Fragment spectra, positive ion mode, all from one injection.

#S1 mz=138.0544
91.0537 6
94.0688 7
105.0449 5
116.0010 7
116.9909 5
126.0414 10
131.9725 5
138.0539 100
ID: Best ion formula, uncertain: C7H8NO2+. RT = 43 s

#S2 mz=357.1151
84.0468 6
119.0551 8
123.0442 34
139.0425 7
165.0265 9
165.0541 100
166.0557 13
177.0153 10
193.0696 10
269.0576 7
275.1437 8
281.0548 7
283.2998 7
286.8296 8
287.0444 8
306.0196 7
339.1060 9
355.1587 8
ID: Best ion formula, uncertain: C16H21O9+. A better scan would help confirm this. RT = 110 s.
Ranked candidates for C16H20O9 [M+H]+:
O=C(CCc1ccc(O)c(O)c1)OC1CC(O)(C(=O)O)CC(O)C1O (0.11)
not listed (0.89)
Peak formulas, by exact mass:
123.0442 C7H7O2+
165.0541 C9H9O3+
193.0696 C7H13O6+
339.1060 C16H19O8+

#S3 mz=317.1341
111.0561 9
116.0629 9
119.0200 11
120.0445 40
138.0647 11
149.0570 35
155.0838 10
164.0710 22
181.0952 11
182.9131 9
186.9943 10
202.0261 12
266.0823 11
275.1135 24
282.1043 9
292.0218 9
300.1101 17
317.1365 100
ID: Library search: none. Candidate ion formulas, none certain: C13H21N2O7+, score 0.71. If C13H21N2O7+: peaks explained: 300.1101 C13H18NO7+, 275.1135 C12H19O7+, 164.0710 C9H10NO2+, 149.0570 C4H9N2O4+, 120.0445 C7H6NO+, 111.0561 C5H7N2O+. RT = 125 s

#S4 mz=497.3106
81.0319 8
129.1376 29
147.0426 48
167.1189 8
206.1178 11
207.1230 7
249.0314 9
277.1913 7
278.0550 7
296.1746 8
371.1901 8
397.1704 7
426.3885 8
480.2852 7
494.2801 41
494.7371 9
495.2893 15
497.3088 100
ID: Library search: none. No confident formula. Neutral losses: NH3 to 480.2852. Fragments with one fitting formula: 167.1189 C9H15N2O+, 129.1376 C7H17N2+. RT = 144 s

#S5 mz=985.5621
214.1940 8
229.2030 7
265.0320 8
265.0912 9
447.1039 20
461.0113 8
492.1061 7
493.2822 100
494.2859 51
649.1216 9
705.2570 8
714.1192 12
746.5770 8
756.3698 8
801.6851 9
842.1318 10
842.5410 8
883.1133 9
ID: Best ion formula, uncertain: C56H73N8O8+. Another ion of the same compound would help confirm this. RT = 148 s.
Peak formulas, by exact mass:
229.2030 C11H25N4O+
265.0320 C8H5N6O5+

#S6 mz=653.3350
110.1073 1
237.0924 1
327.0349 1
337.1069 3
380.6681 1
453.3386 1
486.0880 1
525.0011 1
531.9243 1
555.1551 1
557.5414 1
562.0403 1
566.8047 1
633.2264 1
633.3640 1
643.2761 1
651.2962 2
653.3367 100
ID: Best ion formula, uncertain: C28H54NaO15+. Another ion of the same compound would help confirm this. RT = 168 s

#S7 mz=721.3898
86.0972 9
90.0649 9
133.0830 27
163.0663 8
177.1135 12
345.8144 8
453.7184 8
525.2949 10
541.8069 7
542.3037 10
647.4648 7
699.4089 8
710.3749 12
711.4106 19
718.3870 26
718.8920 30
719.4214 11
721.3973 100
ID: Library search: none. No confident formula. Fragments with one fitting formula: 86.0972 C5H12N+. RT = 203 s

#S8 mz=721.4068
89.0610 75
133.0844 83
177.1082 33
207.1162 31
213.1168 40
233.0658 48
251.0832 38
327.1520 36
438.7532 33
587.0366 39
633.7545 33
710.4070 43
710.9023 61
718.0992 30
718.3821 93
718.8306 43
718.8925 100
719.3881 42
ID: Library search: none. No confident formula. Fragments with one fitting formula: 89.0610 C4H9O2+. RT = 205 s

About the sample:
Species: Homo sapiens
Mass spectrometer: impact
Preparation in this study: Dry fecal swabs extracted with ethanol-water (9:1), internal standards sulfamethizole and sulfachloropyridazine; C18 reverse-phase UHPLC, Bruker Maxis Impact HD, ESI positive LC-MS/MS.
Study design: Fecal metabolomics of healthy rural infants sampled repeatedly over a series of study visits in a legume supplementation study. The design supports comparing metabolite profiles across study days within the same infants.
Clinical group: healthy
Material: feces
Extract: ethanol-water (9:1)
Time: day 24
Method: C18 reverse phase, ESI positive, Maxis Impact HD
Dataset: Malawi Legume Study
